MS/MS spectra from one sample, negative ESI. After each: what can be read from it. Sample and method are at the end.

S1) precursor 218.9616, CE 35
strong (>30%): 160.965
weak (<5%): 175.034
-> Best ion formula, uncertain: C8H5Cl2O3-. Much of the strong signal is not assigned to this ion. Retention 2814 s.

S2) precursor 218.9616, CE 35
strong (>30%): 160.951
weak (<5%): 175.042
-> Tentatively 2,4-Dichlorophenoxyacetic acid, O=C(O)COc1ccc(Cl)cc1Cl (C8H6Cl2O3, [M-H]-). Much of the strong signal is not assigned to this ion. Retention 2805 s.

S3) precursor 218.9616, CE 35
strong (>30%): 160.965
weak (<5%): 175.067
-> Composition C8H5Cl2O3-; not identified further. This scan alone may not settle the call. Much of the strong signal is not assigned to this ion. Retention 2812 s.

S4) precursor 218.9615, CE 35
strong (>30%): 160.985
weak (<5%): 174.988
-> Best ion formula, uncertain: C8H5Cl2O3-. This scan alone may not settle the call. Much of the strong signal is not assigned to this ion. Retention 2810 s.

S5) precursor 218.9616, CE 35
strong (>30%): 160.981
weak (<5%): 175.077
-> Best ion formula, uncertain: C8H5Cl2O3-. Much of the strong signal is not assigned to this ion. Retention 2807 s.

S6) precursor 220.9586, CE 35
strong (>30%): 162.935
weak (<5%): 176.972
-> Tentatively 2,4-Dichlorophenoxyacetic acid, O=C(O)COc1ccc(Cl)cc1Cl (C8H6Cl2O3, [M-H]-). Class: Benzene and substituted derivatives. The selected precursor is its M+2 isotope peak. Retention 2811 s.

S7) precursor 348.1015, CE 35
strong (>30%): 207.061 [C10H11N2OS- (loss of C6H7NO3)] 304.061
-> Tentatively Ampicillin, CC1(C)SC2C(NC(=O)C(N)c3ccccc3)C(=O)N2C1C(=O)O or a related isomer (C16H19N3O4S, [M-H]-). This scan alone may not settle the call. Retention 2804 s.
Ranked candidates for C16H19N3O4S [M-H]-: Ampicillin, CC1(C)SC2C(NC(=O)C(N)c3ccccc3)C(=O)N2C1C(=O)O, p=0.56; CC1(C)SC2CN(NC(=O)Cc3ccccc3)C(=O)N2C1C(=O)O, p=0.06; Penicillin T, CC1(C)SC2C(NC(=O)Cc3ccc(N)cc3)C(=O)N2C1C(=O)O, p=0.06; cephradine, CC1=C(C(=O)O)N2C(=O)C(NC(=O)C(N)C3=CCC=CC3)C2SC1, p=0.04; none of these, p=0.28

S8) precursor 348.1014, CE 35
strong (>30%): 207.104 [C12H15O3- (loss of C4H3N3OS)] 304.095
-> Tentatively Ampicillin, CC1(C)SC2C(NC(=O)C(N)c3ccccc3)C(=O)N2C1C(=O)O or a related isomer (C16H19N3O4S, [M-H]-). This scan alone may not settle the call. Retention 2809 s.
Ranked candidates for C16H19N3O4S [M-H]-: Ampicillin, CC1(C)SC2C(NC(=O)C(N)c3ccccc3)C(=O)N2C1C(=O)O, p=0.56; CC1(C)SC2CN(NC(=O)Cc3ccccc3)C(=O)N2C1C(=O)O, p=0.06; Penicillin T, CC1(C)SC2C(NC(=O)Cc3ccc(N)cc3)C(=O)N2C1C(=O)O, p=0.06; cephradine, CC1=C(C(=O)O)N2C(=O)C(NC(=O)C(N)C3=CCC=CC3)C2SC1, p=0.04; none of these, p=0.28

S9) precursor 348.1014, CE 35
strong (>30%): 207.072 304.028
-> Tentatively Ampicillin, CC1(C)SC2C(NC(=O)C(N)c3ccccc3)C(=O)N2C1C(=O)O or a related isomer (C16H19N3O4S, [M-H]-). This scan alone may not settle the call. Retention 2814 s.
Ranked candidates for C16H19N3O4S [M-H]-: Ampicillin, CC1(C)SC2C(NC(=O)C(N)c3ccccc3)C(=O)N2C1C(=O)O, p=0.56; CC1(C)SC2CN(NC(=O)Cc3ccccc3)C(=O)N2C1C(=O)O, p=0.06; Penicillin T, CC1(C)SC2C(NC(=O)Cc3ccc(N)cc3)C(=O)N2C1C(=O)O, p=0.06; cephradine, CC1=C(C(=O)O)N2C(=O)C(NC(=O)C(N)C3=CCC=CC3)C2SC1, p=0.04; none of these, p=0.28

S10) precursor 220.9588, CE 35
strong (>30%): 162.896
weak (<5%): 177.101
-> Best ion formula, uncertain: C8H5Cl2O3-. The selected precursor is its M+2 isotope peak. Retention 2809 s.

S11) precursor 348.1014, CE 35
strong (>30%): 207.068 304.131 [C15H18N3O4- (loss of CS)]
-> Tentatively Ampicillin, CC1(C)SC2C(NC(=O)C(N)c3ccccc3)C(=O)N2C1C(=O)O or a related isomer (C16H19N3O4S, [M-H]-). This scan alone may not settle the call. Retention 2805 s.
Ranked candidates for C16H19N3O4S [M-H]-: Ampicillin, CC1(C)SC2C(NC(=O)C(N)c3ccccc3)C(=O)N2C1C(=O)O, p=0.56; CC1(C)SC2CN(NC(=O)Cc3ccccc3)C(=O)N2C1C(=O)O, p=0.06; Penicillin T, CC1(C)SC2C(NC(=O)Cc3ccc(N)cc3)C(=O)N2C1C(=O)O, p=0.06; cephradine, CC1=C(C(=O)O)N2C(=O)C(NC(=O)C(N)C3=CCC=CC3)C2SC1, p=0.04; none of these, p=0.28

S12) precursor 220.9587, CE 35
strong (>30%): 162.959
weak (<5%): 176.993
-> Composition C8H5Cl2O3-; not identified further. The selected precursor is its M+2 isotope peak. Retention 2808 s.

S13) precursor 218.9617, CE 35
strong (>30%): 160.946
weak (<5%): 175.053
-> Best ion formula, uncertain: C8H5Cl2O3-. This scan alone may not settle the call. Much of the strong signal is not assigned to this ion. Retention 2809 s.

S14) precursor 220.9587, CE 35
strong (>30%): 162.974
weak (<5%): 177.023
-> Tentatively 2,4-Dichlorophenoxyacetic acid, O=C(O)COc1ccc(Cl)cc1Cl (C8H6Cl2O3, [M-H]-). The selected precursor is its M+2 isotope peak. Retention 2813 s.

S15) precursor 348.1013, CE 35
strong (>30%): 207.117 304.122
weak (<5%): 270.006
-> Best ion formula, uncertain: C16H18N3O4S-. This scan alone may not settle the call. Much of the strong signal is not assigned to this ion. Retention 2807 s.

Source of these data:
Listed for the study as a whole: Jatropha curcas, blank sample
Instrument: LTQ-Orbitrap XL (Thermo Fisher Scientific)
Sample metadata: tissue: fruit; isolate: KDRI2022_SE15_JC0003; dev stage: stage 3; organism: Jatropha curcas
Project: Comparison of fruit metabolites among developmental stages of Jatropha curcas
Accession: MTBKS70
